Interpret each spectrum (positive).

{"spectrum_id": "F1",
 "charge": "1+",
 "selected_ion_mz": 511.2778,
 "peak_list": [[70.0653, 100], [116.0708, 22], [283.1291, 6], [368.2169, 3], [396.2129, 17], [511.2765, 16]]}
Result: By mass alone: 116.0708 C5H10NO2+, 70.0653 C4H8N+. Tentative formulas, best first: C24H39N4O8+ (score 0.13, explains 100%). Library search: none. tR 296 s.

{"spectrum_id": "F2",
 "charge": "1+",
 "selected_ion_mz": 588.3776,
 "peak_list": [[70.0653, 100, "C4H8N+"], [72.0810, 2], [86.0965, 40, "C5H12N+"], [116.0705, 3], [120.0809, 25, "C8H10N+"], [173.0903, 3], [183.1493, 15, "C10H19N2O+"], [211.1445, 11, "C11H19N2O2+"], [217.1332, 14, "C13H17N2O+"], [219.1664, 2], [229.1552, 5, "C11H21N2O3+"], [245.1289, 12, "C14H17N2O2+"], [318.9895, 3], [357.9828, 2], [358.2138, 3], [388.6689, 2], [588.3769, 65, "C31H50N5O6+ (precursor)"]]}
Result: [M+H]+ of C31H49N5O6; a weak lead is CCC(C)C(NC(=O)C1CCCN1C(=O)C(N)Cc1ccccc1)C(=O)NC(CC(C)C)C(=O)NC(C(=O)O)C(C)C or something close to it. Class: Polypeptides. (p = 0.53). tR 298 s.
Chance of each structure for C31H49N5O6 [M+H]+: CCC(C)C(NC(=O)C(NC(=O)C1CCCN1C(=O)C(N)Cc1ccccc1)C(C)CC)C(=O)NC(C(=O)O)C(C)C (0.30); CCC(C)C(NC(=O)C1CCCN1C(=O)C(N)Cc1ccccc1)C(=O)NC(CC(C)C)C(=O)NC(C(=O)O)C(C)C (0.08); none of these (0.62)

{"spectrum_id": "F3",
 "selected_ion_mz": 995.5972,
 "peak_list": [[70.0652, 100, "C4H8N+"], [72.0809, 40, "C4H10N+"], [84.0446, 10, "C4H6NO+"], [84.0810, 23, "C5H10N+"], [86.0966, 29, "C5H12N+"], [98.0604, 12, "C5H8NO+"], [110.0716, 11, "C5H8N3+"], [112.0758, 7, "C6H10NO+"], [120.0809, 45, "C8H10N+"], [126.0548, 9, "C6H8NO2+"], [129.1025, 11, "C6H13N2O+"], [136.0757, 10, "C8H10NO+"], [195.1140, 8], [217.1340, 23, "C13H17N2O+"], [245.1281, 11, "C14H17N2O2+"], [342.1831, 15], [427.2701, 8], [995.5965, 66, "C50H79N10O11+ (precursor)"]]}
Result: C50H79N10O11+; most likely C50H78N10O11 as [M+H]+. No structure assigned. (p = 0.76). tR 298 s.

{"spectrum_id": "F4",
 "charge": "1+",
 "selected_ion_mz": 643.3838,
 "peak_list": [[70.0653, 100, "C4H8N+"], [72.0809, 5, "C4H10N+"], [86.0965, 9, "C5H12N+"], [120.0807, 5, "C8H10N+"], [127.0868, 16, "C6H11N2O+"], [155.0818, 12, "C7H11N2O2+"], [183.1493, 19, "C10H19N2O+"], [211.1444, 6, "C11H19N2O2+"], [217.1336, 7, "C13H17N2O+"], [229.1548, 15, "C11H21N2O3+"], [342.2398, 4], [643.3817, 72, "C33H51N6O7+ (precursor)"]]}
Result: [M+H]+ of C33H50N6O7; a weak lead is CCC(C)C(NC(=O)C1CCCN1C(=O)C(Cc1ccccc1)NC(=O)C1CCCN1C(=O)CN)C(=O)NC(CC(C)C)C(=O)O or something close to it. Class: Polypeptides. (p = 0.51). tR 299 s.
Chance of each structure for C33H50N6O7 [M+H]+: CCC(C)C(NC(=O)C1CCCN1C(=O)C(Cc1ccccc1)NC(=O)C1CCCN1C(=O)CN)C(=O)NC(CC(C)C)C(=O)O (0.19); CCC(C)C(NC(=O)C(NC(=O)C1CCCN1C(=O)C(Cc1ccccc1)NC(=O)C1CCCN1C(=O)CN)C(C)CC)C(=O)O (0.12); none of these (0.69)

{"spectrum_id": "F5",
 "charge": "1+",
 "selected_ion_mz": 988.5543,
 "peak_list": [[70.0652, 100, "C4H8N+"], [72.0808, 12, "C4H10N+"], [84.0810, 9, "C5H10N+"], [86.0964, 15, "C5H12N+"], [110.0715, 6, "C5H8N3+"], [120.0812, 8, "C8H10N+"], [127.0868, 16, "C6H11N2O+"], [136.0759, 21, "C8H10NO+"], [155.0818, 25, "C7H11N2O2+"], [183.1493, 23, "C10H19N2O+"], [211.1448, 8, "C11H19N2O2+"], [217.1336, 12, "C13H17N2O+"], [235.1446, 5, "C13H19N2O2+"], [240.1715, 6, "C12H22N3O2+"], [252.1355, 6], [328.2234, 6], [337.2231, 16], [988.5519, 77, "C51H74N9O11+ (precursor)"]]}
Result: Tentative composition C51H74N9O11+. (p = 0.56). tR 299 s.

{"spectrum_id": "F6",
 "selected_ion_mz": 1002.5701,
 "peak_list": [[70.0652, 100, "C4H8N+"], [72.0809, 14, "C4H10N+"], [84.0446, 6, "C4H6NO+"], [84.0808, 12, "C5H10N+"], [86.0965, 35, "C5H12N+"], [110.0715, 6, "C5H8N3+"], [120.0808, 17, "C8H10N+"], [127.0866, 13, "C6H11N2O+"], [129.1024, 7, "C6H13N2O+"], [136.0759, 26, "C8H10NO+"], [155.0819, 18, "C7H11N2O2+"], [185.1655, 10, "C10H21N2O+"], [213.1597, 6, "C11H21N2O2+"], [217.1341, 12, "C13H17N2O+"], [229.1546, 36, "C11H21N2O3+"], [245.1289, 7, "C14H17N2O2+"], [286.1760, 10, "C13H24N3O4+"], [1002.5629, 65, "C52H76N9O11+ (precursor)"]]}
Result: C52H76N9O11+; most likely C52H75N9O11 as [M+H]+. No structure assigned. (p = 0.75). tR 299 s.

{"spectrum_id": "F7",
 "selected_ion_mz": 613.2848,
 "peak_list": [[70.0652, 100, "C4H8N+"], [72.0809, 59, "C4H10N+"], [84.0444, 9, "C4H6NO+"], [86.0965, 10, "C5H12N+"], [98.0602, 7, "C5H8NO+"], [120.0808, 19, "C8H10N+"], [126.0218, 8, "C2H8NO3S+"], [171.1495, 14, "C9H19N2O+"], [199.1080, 8, "C9H15N2O3+"], [199.1446, 18, "C10H19N2O2+"], [217.1337, 8, "C13H17N2O+"], [298.2129, 23], [299.2160, 7], [344.1822, 17, "C17H28O7+•"], [462.2661, 8], [498.2888, 9], [533.3266, 10, "C26H49N2O7S+ (loss of SO3)"], [613.2765, 10, "C26H49N2O10S2+ (precursor)"]]}
Result: [M+NH4]+ of C26H45NO10S2; a weak lead is 3-Sulfocholyltaurine, CC(CCC(=O)NCCS(=O)(=O)O)C1CCC2C3C(O)CC4CC(OS(=O)(=O)O)CCC4(C)C3CC(O)C12C or something close to it. A better scan would help confirm this. (p = 0.52). tR 300 s.
Chance of each structure for C26H45NO10S2 [M+NH4]+: 3-Sulfocholyltaurine, CC(CCC(=O)NCCS(=O)(=O)O)C1CCC2C3C(O)CC4CC(OS(=O)(=O)O)CCC4(C)C3CC(O)C12C (0.21); CC(CCC(=O)NCCS(=O)(=O)O)C1CCC2C3C(OS(=O)(=O)O)CC4CC(O)CCC4(C)C3CC(O)C12C (0.13); none of these (0.66)

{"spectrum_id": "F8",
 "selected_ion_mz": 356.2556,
 "peak_list": [[69.0700, 18, "C5H9+"], [70.0652, 5, "C4H8N+"], [71.0855, 4, "C5H11+"], [72.0809, 11, "C4H10N+"], [84.0808, 5, "C5H10N+"], [86.0965, 28, "C5H12N+"], [95.0856, 3], [98.0966, 37, "C6H12N+"], [100.1123, 2], [112.1119, 3], [116.0705, 3], [126.0918, 2], [154.1592, 80, "C10H20N+"], [197.1650, 22, "C11H21N2O+"], [211.1807, 20, "C12H23N2O+"], [239.1756, 17, "C13H23N2O2+"], [243.1704, 69, "C12H23N2O3+"], [356.2542, 100, "C18H34N3O4+ (precursor)"]]}
Result: C18H34N3O4+; most likely C18H33N3O4 as [M+H]+. No structure assigned. Class: Carboxylic acids and derivatives. (p = 0.80). tR 300 s.

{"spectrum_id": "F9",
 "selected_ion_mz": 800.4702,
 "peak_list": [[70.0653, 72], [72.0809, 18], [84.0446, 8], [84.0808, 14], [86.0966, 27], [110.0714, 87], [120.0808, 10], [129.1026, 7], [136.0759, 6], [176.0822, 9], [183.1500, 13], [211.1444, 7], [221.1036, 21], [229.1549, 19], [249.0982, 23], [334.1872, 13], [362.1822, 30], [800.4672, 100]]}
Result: By mass alone: 136.0759 C8H10NO+, 129.1026 C6H13N2O+, 120.0808 C8H10N+, 110.0714 C5H8N3+, 86.0966 C5H12N+, 84.0808 C5H10N+, 84.0446 C4H6NO+, 72.0809 C4H10N+, 70.0653 C4H8N+. Formula: undetermined. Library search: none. tR 301 s.

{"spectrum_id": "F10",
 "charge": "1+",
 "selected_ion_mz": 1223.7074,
 "peak_list": [[70.0653, 100, "C4H8N+"], [72.0809, 30, "C4H10N+"], [84.0447, 5, "C4H6NO+"], [86.0967, 10, "C5H12N+"], [98.0601, 17, "C5H8NO+"], [120.0810, 54, "C8H10N+"], [126.0552, 18, "C6H8NO2+"], [167.1183, 6, "C9H15N2O+"], [171.1494, 10, "C9H19N2O+"], [195.1130, 8, "C10H15N2O2+"], [209.0932, 5, "C10H13N2O3+"], [217.1336, 24, "C13H17N2O+"], [245.1287, 17, "C14H17N2O2+"], [342.1817, 17, "C19H24N3O3+"], [358.2140, 5], [427.2693, 7], [455.2668, 10], [1223.7043, 43, "C60H95N12O15+ (precursor)"]]}
Result: Tentative composition C60H95N12O15+. (p = 0.53). tR 301 s.

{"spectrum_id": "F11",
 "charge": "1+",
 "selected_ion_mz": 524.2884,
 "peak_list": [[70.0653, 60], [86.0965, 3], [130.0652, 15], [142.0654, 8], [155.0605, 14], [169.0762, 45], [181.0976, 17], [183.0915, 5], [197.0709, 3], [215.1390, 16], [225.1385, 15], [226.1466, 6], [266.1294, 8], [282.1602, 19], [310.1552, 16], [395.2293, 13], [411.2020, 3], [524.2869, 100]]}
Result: By mass alone: 142.0654 C10H8N+, 130.0652 C9H8N+, 70.0653 C4H8N+. Formula: undetermined. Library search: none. tR 301 s.

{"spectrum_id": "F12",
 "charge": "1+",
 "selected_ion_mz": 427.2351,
 "peak_list": [[69.0699, 7, "C5H9+"], [70.0652, 6, "C4H8N+"], [72.0809, 7, "C4H10N+"], [86.0965, 32, "C5H12N+"], [98.0966, 3], [125.0348, 3], [130.0653, 98, "C9H8N+"], [155.0604, 14, "C10H7N2+"], [157.0760, 5, "C10H9N2+"], [169.0761, 30, "C11H9N2+"], [181.0972, 3], [225.1389, 9, "C15H17N2+"], [268.1451, 3], [282.1602, 8, "C17H20N3O+"], [298.1761, 16, "C14H24N3O4+"], [310.1559, 3], [314.1499, 15, "C17H20N3O3+"], [427.2337, 100, "C23H31N4O4+ (precursor)"]]}
Result: Tentative composition C23H31N4O4+. (p = 0.51). tR 302 s.

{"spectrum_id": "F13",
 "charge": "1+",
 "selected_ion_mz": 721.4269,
 "peak_list": [[70.0653, 100, "C4H8N+"], [72.0811, 3], [86.0965, 8, "C5H12N+"], [136.0764, 2], [152.0460, 3], [183.1494, 8, "C10H19N2O+"], [195.1136, 3], [229.1545, 25, "C11H21N2O3+"], [230.1140, 3], [265.1311, 3], [281.1620, 2], [320.1631, 3], [439.2904, 10], [493.2760, 10, "C23H37N6O6+"], [703.4143, 14, "C34H55N8O8+ (loss of H2O)"], [721.4312, 12, "C34H57N8O9+ (precursor)"]]}
Result: C34H57N8O9+; most likely C34H56N8O9 as [M+H]+. No structure assigned. (p = 0.73). tR 302 s.

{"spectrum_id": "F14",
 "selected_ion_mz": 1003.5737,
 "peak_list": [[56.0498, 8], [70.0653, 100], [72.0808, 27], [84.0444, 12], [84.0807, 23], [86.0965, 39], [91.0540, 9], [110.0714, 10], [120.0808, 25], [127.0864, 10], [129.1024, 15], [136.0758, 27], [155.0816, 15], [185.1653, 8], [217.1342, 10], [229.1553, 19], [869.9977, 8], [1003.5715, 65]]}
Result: Tentative composition C52H76N9O11+. The selected precursor is its M+1 isotope peak. (p = 0.73). tR 303 s.

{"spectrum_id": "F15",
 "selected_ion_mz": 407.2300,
 "peak_list": [[70.0652, 99, "C4H8N+"], [86.0964, 7, "C5H12N+"], [116.0708, 4, "C5H10NO2+"], [137.1075, 52, "C8H13N2+"], [146.0815, 5, "C6H12NO3+"], [156.8277, 5], [165.1027, 11, "C9H13N2O+"], [190.7774, 5], [193.0977, 56, "C10H13N2O2+"], [215.1393, 100, "C10H19N2O3+"], [282.3284, 6], [407.2285, 8, "C20H31N4O5+ (precursor)"]]}
Result: C20H31N4O5+; most likely C20H30N4O5 as [M+H]+. No structure assigned. (p = 0.84). tR 303 s.

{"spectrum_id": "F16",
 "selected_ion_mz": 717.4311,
 "peak_list": [[70.0652, 71, "C4H8N+"], [71.0688, 2], [72.0809, 5, "C4H10N+"], [86.0966, 13, "C5H12N+"], [107.0604, 4, "C6H7N2+"], [110.0714, 54, "C5H8N3+"], [116.0711, 3, "C5H10NO2+"], [138.0662, 14, "C6H8N3O+"], [166.0613, 66, "C7H8N3O2+"], [183.1495, 12, "C10H19N2O+"], [211.1447, 5, "C11H19N2O2+"], [229.1545, 33, "C11H21N2O3+"], [251.1505, 9, "C12H19N4O2+"], [261.1360, 8], [279.1444, 17], [376.1992, 2], [699.3633, 6], [717.4310, 100, "C35H57N8O8+ (precursor)"]]}
Result: C35H57N8O8+; most likely C35H56N8O8 as [M+H]+. No structure assigned. (p = 0.86). tR 304 s.

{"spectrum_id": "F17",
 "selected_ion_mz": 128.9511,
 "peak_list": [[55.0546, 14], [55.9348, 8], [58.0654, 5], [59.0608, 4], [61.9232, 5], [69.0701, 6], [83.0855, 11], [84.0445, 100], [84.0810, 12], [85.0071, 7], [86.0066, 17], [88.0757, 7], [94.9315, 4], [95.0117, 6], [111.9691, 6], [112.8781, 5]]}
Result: Formula: undetermined. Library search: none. tR 304 s.

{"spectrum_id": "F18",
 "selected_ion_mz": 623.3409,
 "peak_list": [[70.0653, 100, "C4H8N+"], [86.0966, 5, "C5H12N+"], [167.0814, 4], [212.1032, 7, "C9H14N3O3+"], [229.1548, 30, "C11H21N2O3+"], [281.1500, 3], [309.1448, 4], [395.1912, 2], [440.2484, 5], [606.3099, 6], [623.3384, 24, "C29H47N6O9+ (precursor)"]]}
Result: C29H47N6O9+; most likely C29H46N6O9 as [M+H]+. No structure assigned. (p = 0.74). tR 304 s.

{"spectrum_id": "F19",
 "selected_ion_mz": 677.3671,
 "peak_list": [[70.0653, 100, "C4H8N+"], [86.0967, 15, "C5H12N+"], [183.1496, 11, "C10H19N2O+"], [229.1567, 9], [524.0801, 8], [677.3596, 40, "C36H49N6O7+ (precursor)"]]}
Result: C36H49N6O7+; most likely C36H48N6O7 as [M+H]+. No structure assigned. A better scan would help confirm this. (p = 0.91). tR 305 s.

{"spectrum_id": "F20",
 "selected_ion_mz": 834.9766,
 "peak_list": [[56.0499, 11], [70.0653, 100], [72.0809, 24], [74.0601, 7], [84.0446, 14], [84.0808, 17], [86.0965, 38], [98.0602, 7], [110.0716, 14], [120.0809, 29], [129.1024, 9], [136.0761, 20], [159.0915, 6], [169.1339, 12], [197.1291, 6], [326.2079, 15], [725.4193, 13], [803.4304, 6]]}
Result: By mass alone: 169.1339 C9H17N2O+, 159.0915 C10H11N2+, 136.0761 C8H10NO+, 129.1024 C6H13N2O+, 120.0809 C8H10N+, 98.0602 C5H8NO+, 86.0965 C5H12N+, 84.0808 C5H10N+, 84.0446 C4H6NO+, 74.0601 C3H8NO+, 72.0809 C4H10N+, 70.0653 C4H8N+, 56.0499 C3H6N+. Formula: undetermined. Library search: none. tR 305 s.

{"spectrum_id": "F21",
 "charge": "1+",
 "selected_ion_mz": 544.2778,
 "peak_list": [[70.0653, 100, "C4H8N+"], [86.0968, 3], [120.0810, 41, "C8H10N+"], [141.0663, 16, "C6H9N2O2+"], [169.0608, 3], [183.1495, 4, "C10H19N2O+"], [229.1548, 75, "C11H21N2O3+"], [326.2064, 3], [413.1834, 2], [544.2760, 22, "C27H38N5O7+ (precursor)"]]}
Result: C27H38N5O7+; most likely C27H37N5O7 as [M+H]+. No structure assigned. Class: Polypeptides. (p = 0.89). tR 305 s.

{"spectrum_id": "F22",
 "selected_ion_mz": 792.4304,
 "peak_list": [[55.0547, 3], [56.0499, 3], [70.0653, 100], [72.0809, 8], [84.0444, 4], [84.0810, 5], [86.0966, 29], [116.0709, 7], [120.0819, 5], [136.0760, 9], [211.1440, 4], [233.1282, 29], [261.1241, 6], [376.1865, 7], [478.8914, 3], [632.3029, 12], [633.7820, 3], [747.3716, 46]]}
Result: Neutral losses: C2H7N to 747.3716. By mass alone: 136.0760 C8H10NO+, 116.0709 C5H10NO2+, 86.0966 C5H12N+, 84.0810 C5H10N+, 72.0809 C4H10N+, 70.0653 C4H8N+. Formula: undetermined. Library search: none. tR 305 s.

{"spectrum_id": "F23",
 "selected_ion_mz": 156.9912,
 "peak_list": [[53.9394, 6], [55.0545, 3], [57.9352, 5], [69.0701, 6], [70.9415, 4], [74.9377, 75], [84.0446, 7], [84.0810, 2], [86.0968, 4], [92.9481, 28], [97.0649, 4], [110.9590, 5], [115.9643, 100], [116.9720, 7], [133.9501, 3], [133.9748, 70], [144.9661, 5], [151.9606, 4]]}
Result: Likely inorganic or metal-containing ion. (p = 0.80). tR 305 s.

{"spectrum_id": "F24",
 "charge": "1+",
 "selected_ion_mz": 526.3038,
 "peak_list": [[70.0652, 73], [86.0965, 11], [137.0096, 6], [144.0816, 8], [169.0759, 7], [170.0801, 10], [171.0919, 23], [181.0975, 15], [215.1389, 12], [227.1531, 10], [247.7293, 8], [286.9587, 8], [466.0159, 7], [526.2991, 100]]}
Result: By mass alone: 171.0919 C11H11N2+, 144.0816 C10H10N+, 86.0965 C5H12N+, 70.0652 C4H8N+. Formula: undetermined. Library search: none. tR 305 s.

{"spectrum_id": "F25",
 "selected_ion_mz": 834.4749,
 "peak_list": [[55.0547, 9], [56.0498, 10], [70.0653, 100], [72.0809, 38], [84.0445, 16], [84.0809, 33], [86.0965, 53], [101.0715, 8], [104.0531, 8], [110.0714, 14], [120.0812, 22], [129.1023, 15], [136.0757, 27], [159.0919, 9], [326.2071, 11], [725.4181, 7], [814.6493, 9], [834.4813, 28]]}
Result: By mass alone: 159.0919 C10H11N2+, 136.0757 C8H10NO+, 129.1023 C6H13N2O+, 120.0812 C8H10N+, 101.0715 C4H9N2O+, 86.0965 C5H12N+, 84.0809 C5H10N+, 84.0445 C4H6NO+, 72.0809 C4H10N+, 70.0653 C4H8N+, 56.0498 C3H6N+, 55.0547 C4H7+. Formula: undetermined. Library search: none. tR 306 s.

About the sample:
Source: Pseudomonas aeruginosa
Acquired on: Q Exactive
Run details: material: culture; extract: ethyl acetate then methanol; health: cystic fibrosis clinical isolate; strain: isolate VVP68; medium: Lysogeny Broth (LB)
Title: P aeruginosa specialized metabolome
